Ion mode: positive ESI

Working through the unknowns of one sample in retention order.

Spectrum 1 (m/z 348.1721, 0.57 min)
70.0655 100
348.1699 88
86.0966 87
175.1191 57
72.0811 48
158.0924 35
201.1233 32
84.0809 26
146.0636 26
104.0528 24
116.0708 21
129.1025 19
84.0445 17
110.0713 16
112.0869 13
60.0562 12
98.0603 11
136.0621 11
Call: Ion formula probably C13H26N5O4S+.
Annotated peaks: 70.0655 = C4H8N+ | 72.0811 = C4H10N+ | 84.0445 = C4H6NO+ | 84.0809 = C5H10N+ | 86.0966 = C5H12N+ | 98.0603 = C5H8NO+ | 104.0528 = C4H10NS+ | 110.0713 = C5H8N3+ | 112.0869 = C5H10N3+ | 116.0708 = C5H10NO2+ | 129.1025 = C6H13N2O+ | 136.0621 = C5H6N5+ | 146.0636 = C6H12NOS+ | 158.0924 = C6H12N3O2+ | 175.1191 = C6H15N4O2+ | 201.1233 = C9H17N2O3+ | 348.1699 = precursor

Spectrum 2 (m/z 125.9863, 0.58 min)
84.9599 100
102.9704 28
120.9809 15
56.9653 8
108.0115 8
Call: Likely calcium adduct ion: CaC3H4NO2+.

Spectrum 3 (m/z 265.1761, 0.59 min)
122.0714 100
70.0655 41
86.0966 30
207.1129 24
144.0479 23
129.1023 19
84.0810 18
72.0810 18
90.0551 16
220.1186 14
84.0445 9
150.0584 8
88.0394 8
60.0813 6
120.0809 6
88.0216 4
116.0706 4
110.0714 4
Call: C11H25N2O5+; most likely C11H21NO5 as [M+NH4]+. No structure assigned. This scan alone may not settle the call.
Annotated peaks: 60.0813 = C3H10N+ | 70.0655 = C4H8N+ | 72.0810 = C4H10N+ | 84.0445 = C4H6NO+ | 84.0810 = C5H10N+ | 86.0966 = C5H12N+ | 88.0394 = C3H6NO2+ | 90.0551 = C3H8NO2+ | 120.0809 = C8H10N+ | 129.1023 = C6H13N2O+ | 220.1186 = C9H18NO5+ loss of C2H7N

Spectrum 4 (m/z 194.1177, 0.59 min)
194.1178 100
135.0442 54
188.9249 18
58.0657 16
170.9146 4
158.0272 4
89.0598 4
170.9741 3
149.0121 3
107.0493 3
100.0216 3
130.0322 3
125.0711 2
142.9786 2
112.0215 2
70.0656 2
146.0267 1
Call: Tentatively (4-carboxyphenyl)methyl-trimethylazanium, C[N+](C)(C)Cc1ccc(C(=O)O)cc1 (C11H16NO2, [M]+).
Annotated peaks: 58.0657 = C3H8N+ | 107.0493 = C7H7O+ loss of C4H9NO | 135.0442 = C8H7O2+ loss of C3H9N | 194.1178 = precursor
Ranked candidates for C11H16NO2 [M]+: (4-carboxyphenyl)methyl-trimethylazanium, C[N+](C)(C)Cc1ccc(C(=O)O)cc1 0.64 | (3-carboxyphenyl)methyl-trimethylazanium, C[N+](C)(C)Cc1cccc(C(=O)O)c1 0.03 | other 0.33

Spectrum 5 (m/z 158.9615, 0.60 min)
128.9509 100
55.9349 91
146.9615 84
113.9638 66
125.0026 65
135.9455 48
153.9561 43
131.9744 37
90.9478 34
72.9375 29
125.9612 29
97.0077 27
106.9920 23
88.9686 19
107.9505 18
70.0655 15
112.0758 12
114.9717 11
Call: Reads as inorganic or metal-containing ion.

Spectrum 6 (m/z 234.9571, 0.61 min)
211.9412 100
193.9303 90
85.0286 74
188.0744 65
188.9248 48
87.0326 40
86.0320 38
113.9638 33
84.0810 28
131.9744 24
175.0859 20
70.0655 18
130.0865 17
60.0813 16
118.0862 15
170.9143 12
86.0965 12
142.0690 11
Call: Reads as inorganic or metal-containing ion. This scan alone may not settle the call.

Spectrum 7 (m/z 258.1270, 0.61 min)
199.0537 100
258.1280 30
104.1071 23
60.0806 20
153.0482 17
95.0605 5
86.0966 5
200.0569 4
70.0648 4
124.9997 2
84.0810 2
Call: Mass differences fit C3H9N to 199.0537. Tentative formulas, best first: C11H20N3O2S+ 0.60; C19H16N+ 0.34. Top candidate: [M+H]+ of C11H19N3O2S. Assuming C11H20N3O2S+: fragments: 199.0537 C8H11N2O2S+, 153.0482 C7H9N2S+, 104.1071 C5H14NO+, 95.0605 C5H7N2+, 86.0966 C5H12N+, 60.0806 C3H10N+.

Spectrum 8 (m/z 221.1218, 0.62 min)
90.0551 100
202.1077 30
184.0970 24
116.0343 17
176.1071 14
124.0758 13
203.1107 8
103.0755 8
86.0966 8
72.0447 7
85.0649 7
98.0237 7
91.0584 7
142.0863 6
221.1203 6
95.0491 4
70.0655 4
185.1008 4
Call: [M+H]+ of C9H17NO5, probably pantothenic acid, CC(C)(CO)C(O)C(=O)NCCC(=O)O. The selected precursor is its M+1 isotope peak.

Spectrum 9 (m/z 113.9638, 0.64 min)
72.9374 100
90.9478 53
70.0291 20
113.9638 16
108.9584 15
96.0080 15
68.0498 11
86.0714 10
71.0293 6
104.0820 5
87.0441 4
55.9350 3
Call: Likely iron adduct ion: FeC2H4NO+.

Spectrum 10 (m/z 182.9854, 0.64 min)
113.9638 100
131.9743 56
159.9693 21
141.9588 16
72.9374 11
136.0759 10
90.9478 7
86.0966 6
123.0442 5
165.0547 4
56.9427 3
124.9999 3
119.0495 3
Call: Reads as inorganic or metal-containing ion.

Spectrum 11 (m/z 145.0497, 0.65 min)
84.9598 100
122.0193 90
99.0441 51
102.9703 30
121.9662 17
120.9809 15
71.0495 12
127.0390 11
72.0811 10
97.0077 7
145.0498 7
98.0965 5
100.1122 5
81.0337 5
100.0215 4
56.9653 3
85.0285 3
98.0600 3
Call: Ion formula probably C6H9O4+. Some main peaks are unassigned, so the spectrum may be mixed.

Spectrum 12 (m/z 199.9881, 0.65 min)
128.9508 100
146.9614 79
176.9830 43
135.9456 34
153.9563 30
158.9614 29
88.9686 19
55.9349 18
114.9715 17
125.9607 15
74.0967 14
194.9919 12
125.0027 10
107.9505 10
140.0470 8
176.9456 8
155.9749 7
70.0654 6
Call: Reads as inorganic or metal-containing ion.

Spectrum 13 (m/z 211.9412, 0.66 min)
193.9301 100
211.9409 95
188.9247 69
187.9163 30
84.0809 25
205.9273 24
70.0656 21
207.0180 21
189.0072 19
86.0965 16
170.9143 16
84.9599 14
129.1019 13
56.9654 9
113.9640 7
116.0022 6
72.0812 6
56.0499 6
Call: Reads as inorganic or metal-containing ion.

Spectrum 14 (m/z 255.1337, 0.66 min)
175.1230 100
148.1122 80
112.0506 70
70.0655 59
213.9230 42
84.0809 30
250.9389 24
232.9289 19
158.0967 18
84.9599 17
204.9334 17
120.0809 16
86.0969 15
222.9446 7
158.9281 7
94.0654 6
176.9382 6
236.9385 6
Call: Ion formula probably C12H19N2O4+.
Annotated peaks: 70.0655 = C4H8N+ | 84.0809 = C5H10N+ | 86.0969 = C5H12N+ | 94.0654 = C6H8N+ | 120.0809 = C8H10N+ | 148.1122 = C10H14N+ | 158.0967 = C11H12N+ loss of CH7NO4 | 175.1230 = C11H15N2+ loss of CH4O4

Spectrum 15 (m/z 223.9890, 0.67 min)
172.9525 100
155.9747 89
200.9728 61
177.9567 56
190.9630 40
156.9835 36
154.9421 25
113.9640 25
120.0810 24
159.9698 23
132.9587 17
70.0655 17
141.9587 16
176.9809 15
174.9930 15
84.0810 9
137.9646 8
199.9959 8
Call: Reads as inorganic or metal-containing ion.

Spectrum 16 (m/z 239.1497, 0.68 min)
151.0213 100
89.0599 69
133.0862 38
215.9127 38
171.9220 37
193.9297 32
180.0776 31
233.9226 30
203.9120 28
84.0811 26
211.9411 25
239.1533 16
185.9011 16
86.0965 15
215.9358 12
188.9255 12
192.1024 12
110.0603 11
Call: Fragments with one fitting formula: 133.0862 C6H13O3+, 110.0603 C6H8NO+, 89.0599 C4H9O2+, 86.0965 C5H12N+, 84.0811 C5H10N+.

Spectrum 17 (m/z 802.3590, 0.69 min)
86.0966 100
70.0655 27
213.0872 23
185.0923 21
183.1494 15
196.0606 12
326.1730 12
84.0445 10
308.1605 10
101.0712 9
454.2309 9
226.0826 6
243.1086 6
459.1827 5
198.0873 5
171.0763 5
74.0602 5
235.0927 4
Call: C32H52N9O15+; most likely C32H51N9O15 as [M+H]+. No structure assigned.
Annotated peaks: 70.0655 = C4H8N+ | 74.0602 = C3H8NO+ | 84.0445 = C4H6NO+ | 86.0966 = C5H12N+ | 101.0712 = C4H9N2O+ | 171.0763 = C7H11N2O3+ | 183.1494 = C10H19N2O+ | 185.0923 = C8H13N2O3+ | 196.0606 = C9H10NO4+ | 198.0873 = C8H12N3O3+ | 213.0872 = C9H13N2O4+ | 226.0826 = C9H12N3O4+ | 235.0927 = C8H15N2O6+ | 308.1605 = C15H22N3O4+
Ranked candidates for C32H51N9O15 [M+H]+: CCC(C)C(NC(=O)C1CCCN1C(=O)C(N)CC(=O)O)C(=O)NC(CCC(N)=O)C(=O)NC(CC(N)=O)C(=O)NC(C(=O)NC(CC(=O)O)C(=O)O)C(C)O (in silico) 0.17 | other 0.83

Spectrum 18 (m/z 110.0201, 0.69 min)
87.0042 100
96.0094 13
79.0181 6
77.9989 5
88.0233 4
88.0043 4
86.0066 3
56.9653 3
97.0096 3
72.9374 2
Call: Likely magnesium adduct ion: MgC2H4N3O+.

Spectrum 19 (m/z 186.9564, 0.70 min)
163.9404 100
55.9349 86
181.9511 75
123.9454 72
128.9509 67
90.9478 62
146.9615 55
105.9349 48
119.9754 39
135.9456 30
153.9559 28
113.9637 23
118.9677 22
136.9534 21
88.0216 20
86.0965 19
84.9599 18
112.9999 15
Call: Reads as inorganic or metal-containing ion.

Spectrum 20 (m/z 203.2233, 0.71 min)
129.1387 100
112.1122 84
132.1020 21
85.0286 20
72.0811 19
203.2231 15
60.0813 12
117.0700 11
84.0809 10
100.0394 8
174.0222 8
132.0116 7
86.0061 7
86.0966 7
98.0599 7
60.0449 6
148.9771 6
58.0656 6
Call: Spermine, NCCCNCCCCNCCCN; C10H26N4, [M+H]+. No standard was run.

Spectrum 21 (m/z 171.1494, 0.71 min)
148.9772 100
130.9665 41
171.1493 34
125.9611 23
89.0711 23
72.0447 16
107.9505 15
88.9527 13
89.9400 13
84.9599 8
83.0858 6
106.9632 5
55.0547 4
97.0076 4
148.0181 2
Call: Ion formula probably C9H19N2O+. Some main peaks are unassigned, so the spectrum may be mixed.

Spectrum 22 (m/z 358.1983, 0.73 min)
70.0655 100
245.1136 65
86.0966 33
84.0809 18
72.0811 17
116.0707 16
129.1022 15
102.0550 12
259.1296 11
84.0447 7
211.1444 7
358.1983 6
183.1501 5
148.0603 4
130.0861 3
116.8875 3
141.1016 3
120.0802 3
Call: Tentatively Ile-Pro-Glu, CCC(C)C(N)C(=O)N1CCCC1C(=O)NC(CCC(=O)O)C(=O)O or a related isomer (C16H27N3O6, [M+H]+).
Annotated peaks: 70.0655 = C4H8N+ | 72.0811 = C4H10N+ | 84.0447 = C4H6NO+ | 84.0809 = C5H10N+ | 86.0966 = C5H12N+ | 102.0550 = C4H8NO2+ | 116.0707 = C5H10NO2+ | 129.1022 = C6H13N2O+ | 183.1501 = C10H19N2O+ | 211.1444 = C11H19N2O2+ | 245.1136 = C10H17N2O5+ | 259.1296 = C11H19N2O5+ loss of C5H9NO | 358.1983 = precursor
Ranked candidates for C16H27N3O6 [M+H]+: Ile-Pro-Glu, CCC(C)C(N)C(=O)N1CCCC1C(=O)NC(CCC(=O)O)C(=O)O 0.13 | Leu-Pro-Glu, CC(C)CC(N)C(=O)N1CCCC1C(=O)NC(CCC(=O)O)C(=O)O 0.10 | other 0.77

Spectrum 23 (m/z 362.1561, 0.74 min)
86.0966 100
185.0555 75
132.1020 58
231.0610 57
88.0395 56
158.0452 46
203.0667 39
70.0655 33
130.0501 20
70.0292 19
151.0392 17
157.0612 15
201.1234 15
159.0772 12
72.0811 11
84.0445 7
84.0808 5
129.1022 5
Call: C14H24N3O8+; most likely C14H23N3O8 as [M+H]+. No structure assigned. Class: Polypeptides.
Annotated peaks: 70.0292 = C3H4NO+ | 70.0655 = C4H8N+ | 72.0811 = C4H10N+ | 84.0445 = C4H6NO+ | 84.0808 = C5H10N+ | 86.0966 = C5H12N+ | 88.0395 = C3H6NO2+ | 129.1022 = C6H13N2O+ | 130.0501 = C5H8NO3+ | 132.1020 = C6H14NO2+ | 151.0392 = C8H7O3+ | 157.0612 = C6H9N2O3+ | 158.0452 = C6H8NO4+ | 159.0772 = C6H11N2O3+ | 185.0555 = C7H9N2O4+ | 201.1234 = C9H17N2O3+ | 203.0667 = C7H11N2O5+ | 231.0610 = C8H11N2O6+
Ranked candidates for C14H23N3O8 [M+H]+: Asp-Asp-Ile, CCC(C)C(NC(=O)C(CC(=O)O)NC(=O)C(N)CC(=O)O)C(=O)O 0.15 | Asp-Asp-Leu, CC(C)CC(NC(=O)C(CC(=O)O)NC(=O)C(N)CC(=O)O)C(=O)O 0.14 | other 0.71

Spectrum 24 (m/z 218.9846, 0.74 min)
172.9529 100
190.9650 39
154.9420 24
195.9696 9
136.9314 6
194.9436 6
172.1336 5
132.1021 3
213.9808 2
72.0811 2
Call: Reads as inorganic or metal-containing ion.

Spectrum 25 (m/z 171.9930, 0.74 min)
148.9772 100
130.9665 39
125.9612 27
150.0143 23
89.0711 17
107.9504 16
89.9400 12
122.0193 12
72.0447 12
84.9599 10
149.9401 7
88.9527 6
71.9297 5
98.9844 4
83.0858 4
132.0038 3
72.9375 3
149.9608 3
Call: Reads as inorganic or metal-containing ion.
